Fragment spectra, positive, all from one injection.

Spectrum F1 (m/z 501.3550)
strong (>30%): 501.3566 [C29H50NaO5+ precursor]
medium (5-30%): 375.2874 [C22H40NaO3+]
weak (<5%): 125.0953 [C8H13O+] 149.0188 149.9961 150.0267 159.1226 179.1069 [C11H15O2+] 179.1832 193.1175 197.0786 [C8H14NaO4+] 199.0980 208.0296 235.0534 265.1367 272.9750 318.2854 341.1602 351.1933 357.2810 358.2746 365.2663 [C20H38NaO4+] 365.3000 374.6594 376.2938 377.3107 398.7196 403.3208 [C26H43O3+] 455.3258 471.3014 480.3711 498.3644 498.4230 499.2540 499.3466 499.4236
Annotation?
Ion formula probably C29H50NaO5+. Another ion of the same compound would help confirm this. Confidence 0.81. Retention 697 s.

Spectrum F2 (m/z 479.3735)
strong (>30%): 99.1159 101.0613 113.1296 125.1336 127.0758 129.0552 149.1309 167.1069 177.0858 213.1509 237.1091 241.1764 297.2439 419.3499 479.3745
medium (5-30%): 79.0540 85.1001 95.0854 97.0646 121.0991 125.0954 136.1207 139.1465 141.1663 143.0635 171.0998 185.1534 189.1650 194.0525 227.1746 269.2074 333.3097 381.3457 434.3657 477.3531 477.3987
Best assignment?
Ion formula probably C29H51O5+. Retention 697 s.

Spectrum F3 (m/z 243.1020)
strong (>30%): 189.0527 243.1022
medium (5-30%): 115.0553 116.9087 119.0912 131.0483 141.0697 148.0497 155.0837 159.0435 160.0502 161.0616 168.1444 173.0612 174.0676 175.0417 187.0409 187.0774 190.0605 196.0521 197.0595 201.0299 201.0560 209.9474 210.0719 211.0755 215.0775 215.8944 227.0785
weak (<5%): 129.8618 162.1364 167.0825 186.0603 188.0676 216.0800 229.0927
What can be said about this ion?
Ion formula C15H15O3+; adduct and structure open. Retention 697 s.

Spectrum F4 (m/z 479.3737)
strong (>30%): 127.0761 [C7H11O2+] 129.0544 [C6H9O3+] 479.3718 [C29H51O5+ precursor]
medium (5-30%): 79.0543 [C6H7+] 85.1013 [C6H13+] 95.0852 [C7H11+] 101.0599 [C5H9O2+] 121.1008 [C9H13+] 123.1195 125.0952 [C8H13O+] 127.1100 127.1486 [C9H19+] 130.0591 135.1145 139.0747 [C8H11O2+] 143.0676 149.1313 [C11H17+] 163.1496 167.1023 181.1581 [C12H21O+] 195.1747 [C13H23O+] 209.1560 213.1462 214.1513 219.2083 223.2113 227.1662 237.2202 [C16H29O+] 251.0691 255.1998 269.2094 289.2903 297.2373 307.2963 317.2868 351.3261 [C23H43O2+]
Which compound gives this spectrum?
Ion formula probably C29H51O5+. Confidence 0.81. Retention 698 s.
Candidates for C29H50O5 [M+H]+, with the chance of each: Homocastasterone, CCC(C(C)C)C(O)C(O)C(C)C1CCC2C3CC(=O)C4CC(O)C(O)CC4(C)C3CCC12C 0.20; C=CC(CCCCOC1CCC(C(=O)OC2CCC(C3CCC(CCC)CC3)CC2)CC1)OO 0.04; none of these 0.76

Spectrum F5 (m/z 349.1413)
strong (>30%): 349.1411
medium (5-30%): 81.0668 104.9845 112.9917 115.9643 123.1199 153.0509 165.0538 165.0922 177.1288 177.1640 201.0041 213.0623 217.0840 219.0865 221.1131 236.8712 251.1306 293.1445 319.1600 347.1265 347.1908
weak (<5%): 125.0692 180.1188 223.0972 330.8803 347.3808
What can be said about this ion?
Ion formula probably C20H22NaO4+. Retention 698 s.

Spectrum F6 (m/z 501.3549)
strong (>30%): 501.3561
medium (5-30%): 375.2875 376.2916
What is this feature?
Ion formula probably C29H50NaO5+. Another ion of the same compound would help confirm this. Confidence 0.81. Retention 700 s.

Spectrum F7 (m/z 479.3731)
strong (>30%): 127.0758 [C7H11O2+] 129.0544 [C6H9O3+] 479.3741 [C29H51O5+ precursor]
medium (5-30%): 83.0856 [C6H11+] 85.1007 [C6H13+] 97.1029 99.1175 [C7H15+] 111.1170 [C8H15+] 113.1323 [C8H17+] 115.0749 [C6H11O2+] 125.0607 135.1156 139.0762 141.1650 145.0871 149.1361 151.1458 155.1806 157.0827 163.1471 [C12H19+] 177.1628 [C13H21+] 181.0555 195.1754 201.1596 209.1528 [C13H21O2+] 213.1478 [C12H21O3+] 224.2096 251.0692 269.2077 289.2911 297.2482 307.3005 353.3068 354.3144 433.3688 [C28H49O3+] 477.4056
Which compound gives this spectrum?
Ion formula probably C29H51O5+. Confidence 0.83. Retention 700 s.
Candidates for C29H50O5 [M+H]+, with the chance of each: Homocastasterone, CCC(C(C)C)C(O)C(O)C(C)C1CCC2C3CC(=O)C4CC(O)C(O)CC4(C)C3CCC12C 0.10; CCC(C(C)C)C(O)C(O)C(C)C1CCC2C3CC(=O)C4(O)CC(O)CCC4(C)C3CCC12C 0.05; none of these 0.85

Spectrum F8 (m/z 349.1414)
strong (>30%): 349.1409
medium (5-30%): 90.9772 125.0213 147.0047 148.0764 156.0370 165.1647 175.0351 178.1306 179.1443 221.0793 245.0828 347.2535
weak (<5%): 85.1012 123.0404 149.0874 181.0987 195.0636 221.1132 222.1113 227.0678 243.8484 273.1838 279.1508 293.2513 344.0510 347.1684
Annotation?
Ion formula C20H22NaO4+; adduct and structure open. Another ion of the same compound would help confirm this. Retention 700 s.

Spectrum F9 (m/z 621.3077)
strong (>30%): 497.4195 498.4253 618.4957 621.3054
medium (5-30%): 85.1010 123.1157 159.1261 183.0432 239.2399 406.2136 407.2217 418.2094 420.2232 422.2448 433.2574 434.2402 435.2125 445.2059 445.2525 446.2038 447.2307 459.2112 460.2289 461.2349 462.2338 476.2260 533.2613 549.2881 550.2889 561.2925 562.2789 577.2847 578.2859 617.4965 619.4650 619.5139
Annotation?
Low-mass fragments fit 85.1010 C6H13+. Retention 701 s.

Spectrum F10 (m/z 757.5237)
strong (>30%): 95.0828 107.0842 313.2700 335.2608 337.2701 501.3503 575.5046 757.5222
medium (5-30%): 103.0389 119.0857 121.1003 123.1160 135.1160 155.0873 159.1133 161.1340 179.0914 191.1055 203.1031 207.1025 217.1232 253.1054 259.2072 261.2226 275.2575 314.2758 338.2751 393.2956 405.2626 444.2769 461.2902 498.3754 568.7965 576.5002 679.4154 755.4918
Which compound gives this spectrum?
Ion formula probably C45H73O9+. This scan alone may not settle the call. Retention 704 s.

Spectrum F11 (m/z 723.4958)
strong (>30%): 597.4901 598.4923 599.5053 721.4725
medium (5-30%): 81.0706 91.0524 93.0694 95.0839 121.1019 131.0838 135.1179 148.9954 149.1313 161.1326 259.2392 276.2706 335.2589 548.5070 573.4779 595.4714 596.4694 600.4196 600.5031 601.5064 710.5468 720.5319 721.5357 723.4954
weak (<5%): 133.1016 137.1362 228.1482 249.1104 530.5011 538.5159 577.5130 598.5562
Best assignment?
Likely formula C41H71O8P ([M+H]+, ion C41H72O8P+). Retention 705 s.

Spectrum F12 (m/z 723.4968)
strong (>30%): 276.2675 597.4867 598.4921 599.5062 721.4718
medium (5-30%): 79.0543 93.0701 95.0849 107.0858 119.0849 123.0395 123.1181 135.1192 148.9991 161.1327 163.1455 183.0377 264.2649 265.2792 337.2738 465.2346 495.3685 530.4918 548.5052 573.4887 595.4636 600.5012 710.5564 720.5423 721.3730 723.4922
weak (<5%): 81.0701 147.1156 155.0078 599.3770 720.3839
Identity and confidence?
Likely formula C41H71O8P ([M+H]+, ion C41H72O8P+). Retention 706 s.

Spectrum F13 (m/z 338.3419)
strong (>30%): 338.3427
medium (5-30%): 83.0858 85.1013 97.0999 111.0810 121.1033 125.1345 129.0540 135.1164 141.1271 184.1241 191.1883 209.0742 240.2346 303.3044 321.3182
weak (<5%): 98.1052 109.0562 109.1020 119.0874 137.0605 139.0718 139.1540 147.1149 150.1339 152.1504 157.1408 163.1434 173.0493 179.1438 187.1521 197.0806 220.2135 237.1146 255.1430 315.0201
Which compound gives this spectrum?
Ion formula C22H44NO+; adduct and structure open. This scan alone may not settle the call. Retention 707 s.

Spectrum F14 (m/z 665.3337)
strong (>30%): 476.2105 [C31H28N2O3+•] 517.2214 [C32H29N4O3+] 535.2344 [C32H31N4O4+] 563.2706 576.2700 619.2953 665.3314 [C39H45N4O6+ precursor]
medium (5-30%): 197.1331 [C15H17+] 225.0419 [C13H7NO3+•] 301.1296 [C15H17N4O3+] 327.1555 [C15H23N2O6+] 346.1529 [C18H22N2O5+•] 355.0703 [C21H11N2O4+] 358.1169 [C21H16N3O3+] 359.0283 411.1645 [C21H23N4O5+] 429.0811 [C22H13N4O6+] 433.2064 [C21H29N4O6+] 447.1845 459.2196 [C32H29NO2+•] 471.2256 [C29H31N2O4+] 475.2077 476.1772 490.2271 [C37H30O+•] 564.2772 577.2785 [C35H37N4O4+] 620.2917 636.3165 637.2988 661.5408 662.4429 662.4805 662.9478 663.3112 663.4654 663.5008
Annotation?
Ion formula probably C39H45N4O6+. Confidence 0.57. Retention 708 s.

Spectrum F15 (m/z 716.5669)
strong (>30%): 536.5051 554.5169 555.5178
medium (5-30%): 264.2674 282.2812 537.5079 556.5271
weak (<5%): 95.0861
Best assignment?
Ion formula C40H78NO9+; adduct and structure open. This scan alone may not settle the call. Retention 709 s.

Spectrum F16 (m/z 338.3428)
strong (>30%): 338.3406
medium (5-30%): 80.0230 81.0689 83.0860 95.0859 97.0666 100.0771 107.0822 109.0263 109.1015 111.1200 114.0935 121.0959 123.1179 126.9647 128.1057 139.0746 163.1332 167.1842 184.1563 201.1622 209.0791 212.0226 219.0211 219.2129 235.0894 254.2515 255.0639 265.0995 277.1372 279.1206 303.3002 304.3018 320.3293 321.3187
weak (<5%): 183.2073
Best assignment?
Ion formula probably C22H44NO+. This scan alone may not settle the call. Retention 710 s.

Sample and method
Sample origin: Citrus sinensis
Instrument: maXis 4G
Preparation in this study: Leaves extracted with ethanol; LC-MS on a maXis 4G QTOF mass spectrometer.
Material: leaf
Extract: ethanol
Method: maXis 4G LC-MS
Title: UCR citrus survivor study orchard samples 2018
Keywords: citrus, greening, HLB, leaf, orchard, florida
